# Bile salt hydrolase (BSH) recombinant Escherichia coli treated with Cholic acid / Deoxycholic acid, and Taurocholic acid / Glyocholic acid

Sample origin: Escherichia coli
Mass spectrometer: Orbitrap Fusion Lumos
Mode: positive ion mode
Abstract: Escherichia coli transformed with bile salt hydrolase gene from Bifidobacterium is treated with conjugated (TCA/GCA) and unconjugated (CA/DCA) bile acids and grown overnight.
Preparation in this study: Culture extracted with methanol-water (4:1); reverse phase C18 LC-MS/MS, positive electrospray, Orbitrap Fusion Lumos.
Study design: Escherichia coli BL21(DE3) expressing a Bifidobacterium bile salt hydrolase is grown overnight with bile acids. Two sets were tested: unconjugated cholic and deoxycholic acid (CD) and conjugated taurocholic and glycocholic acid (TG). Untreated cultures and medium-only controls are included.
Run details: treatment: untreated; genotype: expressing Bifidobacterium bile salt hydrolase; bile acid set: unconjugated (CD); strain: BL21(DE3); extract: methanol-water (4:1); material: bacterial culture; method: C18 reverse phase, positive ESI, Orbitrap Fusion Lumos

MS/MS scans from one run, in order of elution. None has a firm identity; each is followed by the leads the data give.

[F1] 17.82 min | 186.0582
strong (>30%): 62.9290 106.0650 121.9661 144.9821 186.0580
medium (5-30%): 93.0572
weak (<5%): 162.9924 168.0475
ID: Reads as metal adduct ion. Confidence 0.51.

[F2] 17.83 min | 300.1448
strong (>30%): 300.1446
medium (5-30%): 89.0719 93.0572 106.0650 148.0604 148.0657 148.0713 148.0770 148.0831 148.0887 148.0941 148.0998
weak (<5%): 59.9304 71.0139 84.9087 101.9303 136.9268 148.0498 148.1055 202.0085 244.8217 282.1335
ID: Precursor loses H2O to 282.1335. Small ions: 106.0650 C7H8N+.

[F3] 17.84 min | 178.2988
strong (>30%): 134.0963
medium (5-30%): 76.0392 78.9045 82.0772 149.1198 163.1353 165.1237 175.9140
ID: No annotation.

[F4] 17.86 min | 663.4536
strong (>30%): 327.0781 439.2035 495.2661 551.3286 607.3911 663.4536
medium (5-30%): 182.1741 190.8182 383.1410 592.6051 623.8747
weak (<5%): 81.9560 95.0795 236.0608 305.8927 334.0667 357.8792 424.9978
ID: [M+H]+ of C42H63O4P, probably Tris(2,4-di-tert-butylphenyl)phosphate, CC(C)(C)c1ccc(OP(=O)(Oc2ccc(C(C)(C)C)cc2C(C)(C)C)Oc2ccc(C(C)(C)C)cc2C(C)(C)C)c(C(C)(C)C)c1. Likely class: Organic phosphoric acids and derivatives. Confidence 0.75.
Peak formulas, by exact mass: 327.0781 = C18H16O4P+; 383.1410 = C22H24O4P+; 439.2035 = C26H32O4P+; 495.2661 = C30H40O4P+; 551.3286 = C34H48O4P+; 607.3911 = C38H56O4P+ loss of C4H8; 663.4536 = C42H64O4P+ precursor
Chance of each structure for C42H63O4P [M+H]+: Tris(2,4-di-tert-butylphenyl)phosphate, CC(C)(C)c1ccc(OP(=O)(Oc2ccc(C(C)(C)C)cc2C(C)(C)C)Oc2ccc(C(C)(C)C)cc2C(C)(C)C)c(C(C)(C)C)c1: 0.75; tris(3,5-ditert-butylphenyl) phosphate, CC(C)(C)c1cc(OP(=O)(Oc2cc(C(C)(C)C)cc(C(C)(C)C)c2)Oc2cc(C(C)(C)C)cc(C(C)(C)C)c2)cc(C(C)(C)C)c1: 0.04; none of these: 0.21

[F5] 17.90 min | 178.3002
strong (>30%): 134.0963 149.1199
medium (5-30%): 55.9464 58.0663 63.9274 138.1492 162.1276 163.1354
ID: Not annotated.

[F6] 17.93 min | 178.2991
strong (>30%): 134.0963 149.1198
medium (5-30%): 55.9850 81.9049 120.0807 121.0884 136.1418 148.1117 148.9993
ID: Unassigned.

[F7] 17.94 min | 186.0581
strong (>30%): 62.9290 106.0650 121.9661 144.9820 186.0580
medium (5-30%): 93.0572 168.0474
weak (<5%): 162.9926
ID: Reads as metal adduct ion. Confidence 0.51.

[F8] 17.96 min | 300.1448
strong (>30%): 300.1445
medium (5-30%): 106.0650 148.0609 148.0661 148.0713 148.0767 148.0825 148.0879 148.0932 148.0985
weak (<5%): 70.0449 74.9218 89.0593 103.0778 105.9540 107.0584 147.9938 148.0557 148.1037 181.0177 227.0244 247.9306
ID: Small ions: 106.0650 C7H8N+, 89.0593 C4H9O2+. Commonly read as 89.0593 (polyethylene glycol unit), though other structures fit.

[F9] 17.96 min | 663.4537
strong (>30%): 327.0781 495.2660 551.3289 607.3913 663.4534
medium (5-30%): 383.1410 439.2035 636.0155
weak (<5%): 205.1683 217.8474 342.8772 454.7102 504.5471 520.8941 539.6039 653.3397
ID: [M+H]+ of C42H63O4P, probably Tris(2,4-di-tert-butylphenyl)phosphate, CC(C)(C)c1ccc(OP(=O)(Oc2ccc(C(C)(C)C)cc2C(C)(C)C)Oc2ccc(C(C)(C)C)cc2C(C)(C)C)c(C(C)(C)C)c1. Likely class: Organic phosphoric acids and derivatives. Confidence 0.76.
Peak formulas, by exact mass: 327.0781 = C18H16O4P+; 383.1410 = C22H24O4P+; 439.2035 = C26H32O4P+; 495.2660 = C30H40O4P+; 551.3289 = C34H48O4P+; 607.3913 = C38H56O4P+ loss of C4H8; 663.4534 = C42H64O4P+ precursor
Chance of each structure for C42H63O4P [M+H]+: Tris(2,4-di-tert-butylphenyl)phosphate, CC(C)(C)c1ccc(OP(=O)(Oc2ccc(C(C)(C)C)cc2C(C)(C)C)Oc2ccc(C(C)(C)C)cc2C(C)(C)C)c(C(C)(C)C)c1: 0.76; tris(3,5-ditert-butylphenyl) phosphate, CC(C)(C)c1cc(OP(=O)(Oc2cc(C(C)(C)C)cc(C(C)(C)C)c2)Oc2cc(C(C)(C)C)cc(C(C)(C)C)c2)cc(C(C)(C)C)c1: 0.04; none of these: 0.20

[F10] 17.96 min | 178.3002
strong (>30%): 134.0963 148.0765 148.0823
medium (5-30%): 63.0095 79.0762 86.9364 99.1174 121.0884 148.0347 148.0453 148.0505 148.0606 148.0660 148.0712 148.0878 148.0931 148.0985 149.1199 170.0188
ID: Unassigned.

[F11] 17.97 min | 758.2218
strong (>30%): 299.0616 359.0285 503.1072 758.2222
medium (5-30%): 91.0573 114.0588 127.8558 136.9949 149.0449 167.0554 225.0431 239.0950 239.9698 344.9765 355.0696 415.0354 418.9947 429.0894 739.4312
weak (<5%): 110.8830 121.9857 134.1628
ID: Reads as siloxane background ion. Confidence 0.95.

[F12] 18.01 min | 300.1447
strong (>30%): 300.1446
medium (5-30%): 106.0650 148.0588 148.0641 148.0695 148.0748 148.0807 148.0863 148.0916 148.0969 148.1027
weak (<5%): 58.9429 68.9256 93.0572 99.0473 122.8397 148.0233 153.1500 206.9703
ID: Small ions: 106.0650 C7H8N+.

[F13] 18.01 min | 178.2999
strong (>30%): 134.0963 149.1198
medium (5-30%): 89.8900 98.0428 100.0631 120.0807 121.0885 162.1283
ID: Unassigned.

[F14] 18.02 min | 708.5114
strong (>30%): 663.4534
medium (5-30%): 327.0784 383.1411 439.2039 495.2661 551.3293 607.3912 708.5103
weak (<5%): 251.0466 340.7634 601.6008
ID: Precursor loses C2H7N to 663.4534. Ranked ion formulas (unconfirmed): C44H71NO4P+, score 0.18.

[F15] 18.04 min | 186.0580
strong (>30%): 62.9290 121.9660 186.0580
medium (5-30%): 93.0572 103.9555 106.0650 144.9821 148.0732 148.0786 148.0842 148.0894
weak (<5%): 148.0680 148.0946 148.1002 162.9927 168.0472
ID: Reads as metal adduct ion. Confidence 0.51.

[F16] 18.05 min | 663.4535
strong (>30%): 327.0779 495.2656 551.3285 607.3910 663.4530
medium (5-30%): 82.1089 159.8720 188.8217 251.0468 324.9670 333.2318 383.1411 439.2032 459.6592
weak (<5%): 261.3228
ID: Precursor loses C4H8 to 607.3910. Ranked ion formulas (unconfirmed): C42H64O4P+, score 0.55. If right, neutral C42H63O4P, [M+H]+. Assuming C42H64O4P+: fragments: 607.3910 C38H56O4P+, 551.3285 C34H48O4P+, 495.2656 C30H40O4P+, 439.2032 C26H32O4P+, 383.1411 C22H24O4P+, 327.0779 C18H16O4P+, 251.0468 C12H12O4P+. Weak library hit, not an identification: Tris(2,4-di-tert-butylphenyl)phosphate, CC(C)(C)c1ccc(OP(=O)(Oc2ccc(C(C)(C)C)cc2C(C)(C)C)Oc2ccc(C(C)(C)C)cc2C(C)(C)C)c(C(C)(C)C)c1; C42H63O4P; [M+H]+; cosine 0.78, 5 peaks.

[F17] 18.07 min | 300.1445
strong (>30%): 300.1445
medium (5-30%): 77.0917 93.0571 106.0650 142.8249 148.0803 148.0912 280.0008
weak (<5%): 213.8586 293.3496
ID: Small ions: 106.0650 C7H8N+.

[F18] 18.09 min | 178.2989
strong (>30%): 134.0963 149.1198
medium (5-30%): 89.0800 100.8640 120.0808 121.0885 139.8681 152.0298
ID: No confident match or formula.

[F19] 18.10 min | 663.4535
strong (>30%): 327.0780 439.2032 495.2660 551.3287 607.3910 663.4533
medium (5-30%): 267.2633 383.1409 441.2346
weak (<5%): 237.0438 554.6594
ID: [M+H]+ of C42H63O4P, probably Tris(2,4-di-tert-butylphenyl)phosphate, CC(C)(C)c1ccc(OP(=O)(Oc2ccc(C(C)(C)C)cc2C(C)(C)C)Oc2ccc(C(C)(C)C)cc2C(C)(C)C)c(C(C)(C)C)c1. Likely class: Organic phosphoric acids and derivatives. Confidence 0.76.
Peak formulas, by exact mass: 327.0780 = C18H16O4P+; 383.1409 = C22H24O4P+; 439.2032 = C26H32O4P+; 495.2660 = C30H40O4P+; 551.3287 = C34H48O4P+; 607.3910 = C38H56O4P+ loss of C4H8; 663.4533 = C42H64O4P+ precursor
Chance of each structure for C42H63O4P [M+H]+: Tris(2,4-di-tert-butylphenyl)phosphate, CC(C)(C)c1ccc(OP(=O)(Oc2ccc(C(C)(C)C)cc2C(C)(C)C)Oc2ccc(C(C)(C)C)cc2C(C)(C)C)c(C(C)(C)C)c1: 0.76; tris(3,5-ditert-butylphenyl) phosphate, CC(C)(C)c1cc(OP(=O)(Oc2cc(C(C)(C)C)cc(C(C)(C)C)c2)Oc2cc(C(C)(C)C)cc(C(C)(C)C)c2)cc(C(C)(C)C)c1: 0.04; none of these: 0.20
